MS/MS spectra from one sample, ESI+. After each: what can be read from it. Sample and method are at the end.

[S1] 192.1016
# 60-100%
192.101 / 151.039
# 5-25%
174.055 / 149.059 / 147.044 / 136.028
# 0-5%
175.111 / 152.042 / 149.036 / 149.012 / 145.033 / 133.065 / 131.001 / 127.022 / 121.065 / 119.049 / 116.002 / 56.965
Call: Ion formula probably C11H14NO2+. tR 131 s.

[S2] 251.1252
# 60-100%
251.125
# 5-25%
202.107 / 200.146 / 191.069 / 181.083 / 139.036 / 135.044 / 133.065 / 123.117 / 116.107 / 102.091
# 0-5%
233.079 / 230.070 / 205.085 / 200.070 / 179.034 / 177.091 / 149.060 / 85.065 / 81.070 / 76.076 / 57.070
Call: Low-mass fragments fit 123.117 C9H15+, 116.107 C6H14NO+, 102.091 C5H12NO+, 85.065 C5H9O+, 81.070 C6H9+, 76.076 C3H10NO+, 57.070 C4H9+. No formula scored well. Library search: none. tR 131 s.

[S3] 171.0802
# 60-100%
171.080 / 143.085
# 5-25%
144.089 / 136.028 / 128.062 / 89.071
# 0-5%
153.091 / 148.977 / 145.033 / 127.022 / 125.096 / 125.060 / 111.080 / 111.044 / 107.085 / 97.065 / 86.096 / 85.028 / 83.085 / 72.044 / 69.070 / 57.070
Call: Ion C12H11O+, likely [M+H]+ of C12H10O; structure open. tR 132 s.
Peak formulas, by exact mass: 171.080 C12H11O+ precursor; 143.085 C11H11+; 128.062 C10H8+•

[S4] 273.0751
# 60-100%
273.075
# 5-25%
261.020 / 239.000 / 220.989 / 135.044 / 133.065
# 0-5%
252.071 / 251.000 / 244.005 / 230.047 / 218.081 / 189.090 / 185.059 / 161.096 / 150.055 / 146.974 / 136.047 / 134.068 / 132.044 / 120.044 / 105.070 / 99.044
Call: Ion C15H13O5+, likely [M+H]+ of C15H12O5; structure open. tR 132 s.

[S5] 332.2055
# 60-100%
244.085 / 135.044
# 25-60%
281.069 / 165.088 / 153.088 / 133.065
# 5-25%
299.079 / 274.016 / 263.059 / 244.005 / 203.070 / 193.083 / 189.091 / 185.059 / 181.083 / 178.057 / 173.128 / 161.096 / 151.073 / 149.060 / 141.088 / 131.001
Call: Ion formula probably C16H30NO6+. A better scan would help confirm this. Some main peaks are unassigned, so the spectrum may be mixed. tR 132 s.

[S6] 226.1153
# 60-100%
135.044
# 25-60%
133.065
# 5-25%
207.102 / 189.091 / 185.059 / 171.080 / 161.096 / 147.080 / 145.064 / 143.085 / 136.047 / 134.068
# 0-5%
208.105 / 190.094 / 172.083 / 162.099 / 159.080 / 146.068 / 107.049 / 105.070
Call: Ion C12H17O4+, likely [M+H]+ of C12H16O4; structure open. What was isolated is the M+1 isotope of that ion. tR 133 s.

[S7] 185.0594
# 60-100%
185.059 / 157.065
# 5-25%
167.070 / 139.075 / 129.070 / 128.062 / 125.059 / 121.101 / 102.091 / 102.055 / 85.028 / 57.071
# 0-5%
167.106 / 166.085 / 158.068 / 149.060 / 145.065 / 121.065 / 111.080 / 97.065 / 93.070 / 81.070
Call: Ion C12H9O2+, likely [M+H]+ of C12H8O2; structure open. tR 134 s.
Peak formulas, by exact mass: 185.059 C12H9O2+ precursor; 157.065 C11H9O+; 129.070 C10H9+; 128.062 C10H8+•; 85.028 C4H5O2+

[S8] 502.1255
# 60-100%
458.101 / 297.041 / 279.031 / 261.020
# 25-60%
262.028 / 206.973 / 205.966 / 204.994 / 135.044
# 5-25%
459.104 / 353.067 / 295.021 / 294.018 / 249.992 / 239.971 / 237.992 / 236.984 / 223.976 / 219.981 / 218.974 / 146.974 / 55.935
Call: Reads as iron adduct ion (FeC16H34N2O10S+). tR 136 s.

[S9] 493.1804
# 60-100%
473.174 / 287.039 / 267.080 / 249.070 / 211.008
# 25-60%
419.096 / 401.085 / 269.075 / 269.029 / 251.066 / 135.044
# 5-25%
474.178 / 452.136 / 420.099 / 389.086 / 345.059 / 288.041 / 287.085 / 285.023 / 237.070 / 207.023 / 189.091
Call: Precursor loses HF to 473.174. No formula scored well. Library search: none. tR 136 s.

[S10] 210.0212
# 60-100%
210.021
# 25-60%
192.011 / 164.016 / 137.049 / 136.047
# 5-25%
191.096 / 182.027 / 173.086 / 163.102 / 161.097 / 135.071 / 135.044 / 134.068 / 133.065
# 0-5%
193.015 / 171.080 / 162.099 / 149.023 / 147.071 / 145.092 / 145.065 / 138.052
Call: Ion formula probably C9H8NO3S+. tR 139 s.

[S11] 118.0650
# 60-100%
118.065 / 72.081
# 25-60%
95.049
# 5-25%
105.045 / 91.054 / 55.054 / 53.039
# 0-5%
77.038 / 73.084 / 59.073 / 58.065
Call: Ion formula probably C8H8N+. tR 141 s.

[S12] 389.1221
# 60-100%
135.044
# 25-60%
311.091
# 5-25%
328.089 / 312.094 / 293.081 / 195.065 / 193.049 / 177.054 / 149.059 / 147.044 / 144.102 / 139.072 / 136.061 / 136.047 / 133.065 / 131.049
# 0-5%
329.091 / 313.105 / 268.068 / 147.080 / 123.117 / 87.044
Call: Ion C20H21O8+, likely [M+H]+ of C20H20O8; structure open. tR 143 s.
Peak formulas, by exact mass: 311.091 C18H15O5+; 293.081 C18H13O4+; 195.065 C10H11O4+; 193.049 C10H9O4+; 177.054 C10H9O3+; 149.059 C9H9O2+; 147.044 C9H7O2+; 135.044 C8H7O2+; 133.065 C9H9O+; 131.049 C9H7O+; 87.044 C4H7O2+

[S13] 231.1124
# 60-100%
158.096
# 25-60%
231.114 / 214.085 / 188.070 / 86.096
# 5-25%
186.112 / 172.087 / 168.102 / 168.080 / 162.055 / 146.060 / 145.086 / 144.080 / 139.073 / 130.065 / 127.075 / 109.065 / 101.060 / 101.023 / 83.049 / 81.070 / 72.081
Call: Likely Tetrahydroharman-3-carboxylic acid, CC1NC(C(=O)O)Cc2c1[nH]c1ccccc21 (C13H14N2O2, [M+H]+). tR 143 s.
Peak formulas, by exact mass: 231.114 C13H15N2O2+ precursor; 214.085 C13H12NO2+; 188.070 C11H10NO2+; 168.080 C12H10N+; 162.055 C9H8NO2+; 158.096 C11H12N+; 146.060 C9H8NO+; 144.080 C10H10N+; 130.065 C9H8N+ indolylmethyl (quinolinium); 127.075 C7H11O2+; 109.065 C7H9O+; 101.060 C5H9O2+; 83.049 C5H7O+; 81.070 C6H9+; 72.081 C4H10N+
Possible structures for C13H14N2O2 [M+H]+ (probability): Tetrahydroharman-3-carboxylic acid, CC1NC(C(=O)O)Cc2c1[nH]c1ccccc21 0.87; not listed 0.13

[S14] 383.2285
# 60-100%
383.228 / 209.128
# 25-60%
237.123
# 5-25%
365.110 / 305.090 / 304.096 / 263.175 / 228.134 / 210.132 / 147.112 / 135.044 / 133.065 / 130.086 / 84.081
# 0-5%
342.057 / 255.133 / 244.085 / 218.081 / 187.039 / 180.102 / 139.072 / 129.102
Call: Ion C18H31N4O5+, likely [M+H]+ of C18H30N4O5; structure open. tR 144 s.
Peak formulas, by exact mass: 383.228 C18H31N4O5+ precursor; 263.175 C15H23N2O2+; 237.123 C12H17N2O3+; 228.134 C10H18N3O3+; 209.128 C11H17N2O2+; 187.039 C11H7O3+; 180.102 C10H14NO2+; 147.112 C6H15N2O2+; 135.044 C8H7O2+; 133.065 C9H9O+; 130.086 C6H12NO2+; 129.102 C6H13N2O+; 84.081 C5H10N+

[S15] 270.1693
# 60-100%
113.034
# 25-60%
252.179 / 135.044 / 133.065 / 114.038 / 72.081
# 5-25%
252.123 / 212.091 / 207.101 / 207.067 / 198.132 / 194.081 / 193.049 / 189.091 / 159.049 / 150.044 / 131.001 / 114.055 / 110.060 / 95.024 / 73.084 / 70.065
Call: Low-mass fragments fit 114.055 C5H8NO2+, 110.060 C6H8NO+, 72.081 C4H10N+, 70.065 C4H8N+. No formula scored well. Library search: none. tR 144 s.

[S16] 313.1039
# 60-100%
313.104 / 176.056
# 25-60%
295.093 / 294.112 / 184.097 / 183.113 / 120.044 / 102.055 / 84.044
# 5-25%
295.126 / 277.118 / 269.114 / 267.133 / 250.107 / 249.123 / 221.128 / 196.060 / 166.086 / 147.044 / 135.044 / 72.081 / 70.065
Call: Tentatively Pteroic acid, Nc1nc(O)c2nc(CNc3ccc(C(=O)O)cc3)cnc2n1 (C14H12N6O3, [M+H]+). tR 146 s.
Peak formulas, by exact mass: 313.104 C14H13N6O3+ precursor; 295.093 C14H11N6O2+; 269.114 C13H13N6O+; 176.056 C7H6N5O+; 147.044 C9H7O2+; 135.044 C8H7O2+; 120.044 C7H6NO+; 102.055 C4H8NO2+; 84.044 C4H6NO+; 70.065 C4H8N+
Possible structures for C14H12N6O3 [M+H]+ (probability): Pteroic acid, Nc1nc(O)c2nc(CNc3ccc(C(=O)O)cc3)cnc2n1 0.58; 4-[(2-amino-4-oxo-3H-pteridin-7-yl)methylamino]benzoic acid, Nc1nc2nc(CNc3ccc(C(=O)O)cc3)cnc2c(=O)[nH]1 0.03; not listed 0.39

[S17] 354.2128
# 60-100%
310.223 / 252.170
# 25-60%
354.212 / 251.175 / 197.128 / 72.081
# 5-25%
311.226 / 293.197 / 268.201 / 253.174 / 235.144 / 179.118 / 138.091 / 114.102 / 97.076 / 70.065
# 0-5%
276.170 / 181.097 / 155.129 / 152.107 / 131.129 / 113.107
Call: Ion formula probably C16H28N5O4+. tR 149 s.
Peak formulas, by exact mass: 354.212 C16H28N5O4+ precursor; 310.223 C15H28N5O2+; 293.197 C15H25N4O2+; 268.201 C14H26N3O2+; 252.170 C13H22N3O2+; 251.175 C14H23N2O2+; 235.144 C13H19N2O2+; 197.128 C10H17N2O2+; 179.118 C10H15N2O+; 138.091 C8H12NO+; 131.129 C5H15N4+; 114.102 C5H12N3+; 113.107 C6H13N2+; 97.076 C5H9N2+; 72.081 C4H10N+; 70.065 C4H8N+

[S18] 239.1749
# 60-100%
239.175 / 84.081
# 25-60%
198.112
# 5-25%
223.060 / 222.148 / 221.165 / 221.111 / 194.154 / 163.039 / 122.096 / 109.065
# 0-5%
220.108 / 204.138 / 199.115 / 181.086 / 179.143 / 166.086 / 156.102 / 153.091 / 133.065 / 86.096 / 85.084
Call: Ion formula probably C13H23N2O2+. Another ion of the same compound would help confirm this. tR 151 s.
Peak formulas, by exact mass: 239.175 C13H23N2O2+ precursor; 222.148 C13H20NO2+; 221.165 C13H21N2O+; 194.154 C12H20NO+; 156.102 C8H14NO2+; 153.091 C9H13O2+; 122.096 C8H12N+; 109.065 C7H9O+; 86.096 C5H12N+; 84.081 C5H10N+

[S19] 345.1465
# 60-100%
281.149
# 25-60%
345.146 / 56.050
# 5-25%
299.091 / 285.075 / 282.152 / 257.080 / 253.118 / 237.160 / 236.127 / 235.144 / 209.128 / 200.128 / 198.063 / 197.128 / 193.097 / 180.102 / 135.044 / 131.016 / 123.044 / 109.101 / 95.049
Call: Ion formula probably C15H25N2O5S+. tR 153 s.
Peak formulas, by exact mass: 345.146 C15H25N2O5S+ precursor; 281.149 C14H21N2O4+; 253.118 C12H17N2O4+; 237.160 C13H21N2O2+; 236.127 C13H18NO3+; 235.144 C13H19N2O2+; 209.128 C11H17N2O2+; 200.128 C10H18NO3+; 197.128 C10H17N2O2+; 193.097 C10H13N2O2+; 180.102 C10H14NO2+; 135.044 C8H7O2+; 131.016 C5H7O2S+; 123.044 C7H7O2+; 109.101 C8H13+; 95.049 C6H7O+; 56.050 C3H6N+

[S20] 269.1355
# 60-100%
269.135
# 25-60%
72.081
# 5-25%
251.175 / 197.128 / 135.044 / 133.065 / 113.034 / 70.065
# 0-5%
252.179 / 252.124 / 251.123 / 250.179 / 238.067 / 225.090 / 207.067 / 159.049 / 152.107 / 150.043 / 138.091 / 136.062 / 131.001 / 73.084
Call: Low-mass fragments fit 152.107 C9H14NO+, 138.091 C8H12NO+, 136.062 C5H6N5+, 72.081 C4H10N+, 70.065 C4H8N+. No formula scored well. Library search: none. tR 154 s.

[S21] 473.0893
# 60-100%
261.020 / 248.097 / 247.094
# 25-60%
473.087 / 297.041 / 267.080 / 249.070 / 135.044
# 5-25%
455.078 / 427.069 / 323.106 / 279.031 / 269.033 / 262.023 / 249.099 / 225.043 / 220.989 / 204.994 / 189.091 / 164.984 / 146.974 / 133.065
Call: Reads as calcium adduct ion (CaC17H25N2O9S+). tR 156 s.

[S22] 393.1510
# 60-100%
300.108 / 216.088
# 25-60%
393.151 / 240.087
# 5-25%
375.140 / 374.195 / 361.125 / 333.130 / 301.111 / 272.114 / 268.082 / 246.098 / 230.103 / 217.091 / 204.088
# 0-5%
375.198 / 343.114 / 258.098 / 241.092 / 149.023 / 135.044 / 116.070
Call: Tentatively COC(=O)NC(C(=O)OC)C(O)Cc1c(C)nc2n(C)c3nc[nH]c3c(=O)n12 (C16H20N6O6, [M+H]+). tR 157 s.
Peak formulas, by exact mass: 393.151 C16H21N6O6+ precursor; 375.140 C16H19N6O5+; 361.125 C15H17N6O5+; 333.130 C14H17N6O4+; 300.108 C14H14N5O3+; 272.114 C13H14N5O2+; 268.082 C13H10N5O2+; 258.098 C12H12N5O2+; 246.098 C11H12N5O2+; 240.087 C12H10N5O+; 230.103 C11H12N5O+; 216.088 C10H10N5O+; 204.088 C9H10N5O+
Possible structures for C16H20N6O6 [M+H]+ (probability): COC(=O)NC(C(=O)OC)C(O)Cc1c(C)nc2n(C)c3nc[nH]c3c(=O)n12 0.67; COC(=O)NC(CC(O)c1c(C)nc2n(C)c3nc[nH]c3c(=O)n12)C(=O)OC (in silico) 0.03; not listed 0.30

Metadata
Organism or sample type: Alternaria
Acquired on: Q Exactive
Extract: ethyl acetate
Material: fungal culture extract
Time: 3 weeks
Method: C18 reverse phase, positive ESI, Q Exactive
Project: Chemical and Genetic Fungal Diversity
